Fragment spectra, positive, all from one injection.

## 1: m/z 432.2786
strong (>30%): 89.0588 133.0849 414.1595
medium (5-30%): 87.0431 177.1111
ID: Ion formula probably C18H42NO10+. RT = 3.1 min.
Annotated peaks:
  87.0431 C4H7O2+
  89.0588 C4H9O2+
  133.0849 C6H13O3+
  177.1111 C8H17O4+

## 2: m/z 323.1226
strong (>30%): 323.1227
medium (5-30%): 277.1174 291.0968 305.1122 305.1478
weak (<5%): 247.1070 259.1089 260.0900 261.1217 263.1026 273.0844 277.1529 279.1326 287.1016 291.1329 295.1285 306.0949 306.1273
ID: Ion formula probably C15H19N2O6+. RT = 2.4 min

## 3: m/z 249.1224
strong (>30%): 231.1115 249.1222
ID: The ion is C13H17N2O3+. A better scan would help confirm this. RT = 2.4 min.
Annotated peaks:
  231.1115 C13H15N2O2+ (loss of H2O)
  249.1222 C13H17N2O3+ (precursor)

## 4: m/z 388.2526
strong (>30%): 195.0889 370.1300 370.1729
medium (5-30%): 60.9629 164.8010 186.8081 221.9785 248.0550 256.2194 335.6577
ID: Ion formula probably C16H38NO9+. A better scan would help confirm this. RT = 2.9 min

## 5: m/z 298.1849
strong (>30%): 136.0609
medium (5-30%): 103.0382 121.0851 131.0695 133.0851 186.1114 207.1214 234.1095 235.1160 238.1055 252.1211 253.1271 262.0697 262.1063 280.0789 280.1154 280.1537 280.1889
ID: The ion is C12H28NO7+. A better scan would help confirm this. RT = 2.2 min

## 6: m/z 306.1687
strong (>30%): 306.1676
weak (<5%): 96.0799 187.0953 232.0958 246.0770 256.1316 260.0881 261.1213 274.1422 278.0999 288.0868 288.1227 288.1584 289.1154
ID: Ion formula probably C17H24NO4+. A better scan would help confirm this. RT = 2.0 min.
Annotated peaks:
  96.0799 C6H10N+
  187.0953 C9H15O4+
  232.0958 C13H14NO3+ (loss of C4H10O)
  256.1316 C16H18NO2+ (loss of CH6O2)
  274.1422 C16H20NO3+ (loss of CH4O)
  306.1676 C17H24NO4+ (precursor)

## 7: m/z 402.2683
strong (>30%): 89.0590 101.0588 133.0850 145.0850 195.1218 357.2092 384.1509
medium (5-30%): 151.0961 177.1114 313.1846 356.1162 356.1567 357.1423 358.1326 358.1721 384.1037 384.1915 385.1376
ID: Ion C17H40NO9+, likely [M+NH4]+ of C17H36O9; structure open. RT = 2.7 min.
Annotated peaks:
  89.0590 C4H9O2+
  101.0588 C5H9O2+
  133.0850 C6H13O3+
  145.0850 C7H13O3+
  151.0961 C6H15O4+
  177.1114 C8H17O4+
  195.1218 C8H19O5+
  357.2092 C15H33O9+ (loss of C2H7N)

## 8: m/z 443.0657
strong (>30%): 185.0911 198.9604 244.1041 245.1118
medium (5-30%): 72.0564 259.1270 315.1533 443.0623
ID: Ranked ion formulas (unconfirmed): C18H20ClN2O7S+ (88% of fragment height). RT = 2.8 min

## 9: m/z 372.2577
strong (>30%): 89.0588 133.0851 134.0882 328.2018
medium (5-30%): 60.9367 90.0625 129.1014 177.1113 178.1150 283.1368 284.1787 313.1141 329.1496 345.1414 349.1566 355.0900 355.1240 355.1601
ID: Tentatively CCOCCOCCOCCOCCOCCOCCOCCO (C16H34O8, [M+NH4]+). Much of the strong signal is not assigned to this ion. RT = 3.0 min

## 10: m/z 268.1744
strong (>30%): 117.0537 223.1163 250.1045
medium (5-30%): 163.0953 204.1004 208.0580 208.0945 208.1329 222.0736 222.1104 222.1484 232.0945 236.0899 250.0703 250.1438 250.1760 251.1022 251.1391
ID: Ion C11H26NO6+, likely [M+NH4]+ of C11H22O6; structure open. A better scan would help confirm this. RT = 2.5 min.
Annotated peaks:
  117.0537 C5H9O3+
  163.0953 C7H15O4+
  223.1163 C9H19O6+ (loss of C2H7N)

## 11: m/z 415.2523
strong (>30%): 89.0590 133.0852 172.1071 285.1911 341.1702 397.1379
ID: The ion is C18H39O10+. A better scan would help confirm this. RT = 3.1 min

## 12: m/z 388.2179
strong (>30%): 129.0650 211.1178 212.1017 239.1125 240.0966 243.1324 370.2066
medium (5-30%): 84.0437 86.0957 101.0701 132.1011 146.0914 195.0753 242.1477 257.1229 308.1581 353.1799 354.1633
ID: [M+H]+ of C16H29N5O6; a weak lead is Gln-Gln-Ile, CCC(C)C(NC(=O)C(CCC(N)=O)NC(=O)C(N)CCC(N)=O)C(=O)O or something close to it. RT = 1.8 min.
Annotated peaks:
  84.0437 C4H6NO+
  86.0957 C5H12N+
  101.0701 C4H9N2O+
  129.0650 C5H9N2O2+
  132.1011 C6H14NO2+
  146.0914 C5H12N3O2+
  195.0753 C9H11N2O3+
  211.1178 C9H15N4O2+
  212.1017 C9H14N3O3+
  239.1125 C10H15N4O3+
  240.0966 C10H14N3O4+
  242.1477 C11H20N3O3+
  243.1324 C11H19N2O4+
  257.1229 C10H17N4O4+
  308.1581 C15H22N3O4+ (loss of CH8N2O2)
  353.1799 C16H25N4O5+ (loss of H2O + NH3)
  370.2066 C16H28N5O5+ (loss of H2O)
Candidates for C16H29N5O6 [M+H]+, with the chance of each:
  0.28 Gln-Gln-Leu, CC(C)CC(NC(=O)C(CCC(N)=O)NC(=O)C(N)CCC(N)=O)C(=O)O
  0.15 Gln-Gln-Ile, CCC(C)C(NC(=O)C(CCC(N)=O)NC(=O)C(N)CCC(N)=O)C(=O)O
  0.57 other

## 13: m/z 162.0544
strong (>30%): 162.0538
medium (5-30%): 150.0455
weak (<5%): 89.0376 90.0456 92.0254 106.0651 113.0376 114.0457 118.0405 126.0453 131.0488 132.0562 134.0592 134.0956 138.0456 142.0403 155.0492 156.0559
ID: The ion is C9H8NO2+. RT = 2.5 min

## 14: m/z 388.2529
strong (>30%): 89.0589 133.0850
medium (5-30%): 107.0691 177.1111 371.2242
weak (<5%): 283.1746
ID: Likely Octaethylene glycol, OCCOCCOCCOCCOCCOCCOCCOCCO (C16H34O9, [M+NH4]+). Likely class: Organooxygen compounds. RT = 2.9 min.
Annotated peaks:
  89.0589 C4H9O2+ (piece *CCOCCO)
  107.0691 C4H11O3+ (piece *OCCOCCO)
  133.0850 C6H13O3+ (piece *CCOCCOCCO)
  177.1111 C8H17O4+ (piece *CCOCCOCCOCCO)
  371.2242 C16H35O9+ (loss of NH3)
Candidates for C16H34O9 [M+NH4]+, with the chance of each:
  0.89 Octaethylene glycol, OCCOCCOCCOCCOCCOCCOCCOCCO
  0.11 other

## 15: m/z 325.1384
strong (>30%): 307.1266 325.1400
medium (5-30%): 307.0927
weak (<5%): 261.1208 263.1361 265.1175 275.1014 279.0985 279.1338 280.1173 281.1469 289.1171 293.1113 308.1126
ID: Ranked ion formulas (unconfirmed): C15H21N2O6+ (46% of fragment height). Top candidate: [M+H]+ of C15H20N2O6. Assuming C15H21N2O6+: peaks explained: 307.1266 C15H19N2O5+, 293.1113 C14H17N2O5+, 289.1171 C15H17N2O4+, 281.1469 C14H21N2O4+, 275.1014 C14H15N2O4+, 261.1208 C14H17N2O3+. Losses from the precursor: H2O to 307.1266, CH4O to 293.1113, 2 H2O to 289.1171. RT = 1.9 min

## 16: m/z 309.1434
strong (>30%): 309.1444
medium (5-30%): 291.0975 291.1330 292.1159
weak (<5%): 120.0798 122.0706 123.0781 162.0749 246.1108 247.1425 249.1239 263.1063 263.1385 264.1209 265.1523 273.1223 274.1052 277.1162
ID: Losses from the precursor: NH3 to 292.1159, H2O to 291.1330, CH4O to 277.1162, CH2O2 to 263.1385. Low-mass fragments fit 162.0749 C6H12NO4+, 122.0706 C6H8N3+, 120.0798 C8H10N+. RT = 2.5 min

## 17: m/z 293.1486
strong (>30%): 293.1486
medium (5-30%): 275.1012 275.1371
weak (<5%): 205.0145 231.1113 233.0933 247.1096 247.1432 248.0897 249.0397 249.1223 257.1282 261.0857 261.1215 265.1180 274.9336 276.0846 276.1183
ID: Ion formula probably C15H21N2O4+. A better scan would help confirm this. RT = 2.2 min

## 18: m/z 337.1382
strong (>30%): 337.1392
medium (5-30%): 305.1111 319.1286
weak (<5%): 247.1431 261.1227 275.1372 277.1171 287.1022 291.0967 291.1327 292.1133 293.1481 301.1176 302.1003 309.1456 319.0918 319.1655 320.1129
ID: Losses from the precursor: CH4O to 305.1111, CO2 to 293.1481, CH2O2 to 291.1327, C2H4O2 to 277.1171. RT = 2.5 min

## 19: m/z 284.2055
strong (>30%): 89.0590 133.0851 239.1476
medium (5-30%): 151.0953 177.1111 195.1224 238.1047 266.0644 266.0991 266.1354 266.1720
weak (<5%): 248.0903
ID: Ion formula probably C12H30NO6+. RT = 2.1 min.
Annotated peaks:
  89.0590 C4H9O2+
  133.0851 C6H13O3+
  151.0953 C6H15O4+
  239.1476 C10H23O6+ (loss of C2H7N)

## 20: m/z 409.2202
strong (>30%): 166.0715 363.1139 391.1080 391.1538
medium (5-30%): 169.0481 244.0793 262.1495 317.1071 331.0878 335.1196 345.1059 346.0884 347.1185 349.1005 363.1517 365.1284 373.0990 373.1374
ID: Low-mass fragments fit 169.0481 C8H9O4+, 166.0715 C6H8N5O+. RT = 1.7 min

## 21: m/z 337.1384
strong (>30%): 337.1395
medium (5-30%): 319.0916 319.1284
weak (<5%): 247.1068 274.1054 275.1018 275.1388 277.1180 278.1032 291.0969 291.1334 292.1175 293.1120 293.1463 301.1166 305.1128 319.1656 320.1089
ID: Losses from the precursor: 2 H2O to 301.1166, CH2O2 to 291.1334, C2H6O to 291.0969. RT = 1.8 min

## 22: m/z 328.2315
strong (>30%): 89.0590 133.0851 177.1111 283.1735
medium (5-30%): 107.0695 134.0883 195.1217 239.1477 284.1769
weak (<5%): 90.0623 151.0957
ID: Tentatively CCOCCOCCOCCOCCOCCOCCO (C14H30O7, [M+NH4]+). Likely class: Organooxygen compounds. RT = 2.6 min.
Annotated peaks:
  89.0590 C4H9O2+
  107.0695 C4H11O3+
  133.0851 C6H13O3+
  151.0957 C6H15O4+
  177.1111 C8H17O4+
  195.1217 C8H19O5+
  239.1477 C10H23O6+ (loss of C4H11NO)
  283.1735 C12H27O7+ (loss of C2H7N)
Candidates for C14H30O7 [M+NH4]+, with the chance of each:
  0.62 CCOCCOCCOCCOCCOCCOCCO
  0.38 other

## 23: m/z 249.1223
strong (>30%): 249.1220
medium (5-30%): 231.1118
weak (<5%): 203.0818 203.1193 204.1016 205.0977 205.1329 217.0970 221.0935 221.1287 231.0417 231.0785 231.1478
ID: Ion C13H17N2O3+, likely [M+H]+ of C13H16N2O3; structure open. RT = 2.0 min

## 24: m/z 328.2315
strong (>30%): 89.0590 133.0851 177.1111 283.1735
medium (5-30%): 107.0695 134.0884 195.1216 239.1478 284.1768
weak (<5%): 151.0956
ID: Tentatively CCOCCOCCOCCOCCOCCOCCO (C14H30O7, [M+NH4]+). Likely class: Organooxygen compounds. RT = 2.6 min.
Annotated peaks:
  89.0590 C4H9O2+
  107.0695 C4H11O3+
  133.0851 C6H13O3+
  151.0956 C6H15O4+
  177.1111 C8H17O4+
  195.1216 C8H19O5+
  239.1478 C10H23O6+ (loss of C4H11NO)
  283.1735 C12H27O7+ (loss of C2H7N)
Candidates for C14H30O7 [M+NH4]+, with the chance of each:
  0.62 CCOCCOCCOCCOCCOCCOCCO
  0.38 other

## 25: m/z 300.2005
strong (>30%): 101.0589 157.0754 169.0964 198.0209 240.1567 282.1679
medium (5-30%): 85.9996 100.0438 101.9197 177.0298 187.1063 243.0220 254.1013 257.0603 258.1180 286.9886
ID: Ion formula probably C12H30NO7+. A better scan would help confirm this. RT = 2.6 min

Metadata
Source given for the study: environmental samples
MS platform: LTQ Orbitrap Elite
Run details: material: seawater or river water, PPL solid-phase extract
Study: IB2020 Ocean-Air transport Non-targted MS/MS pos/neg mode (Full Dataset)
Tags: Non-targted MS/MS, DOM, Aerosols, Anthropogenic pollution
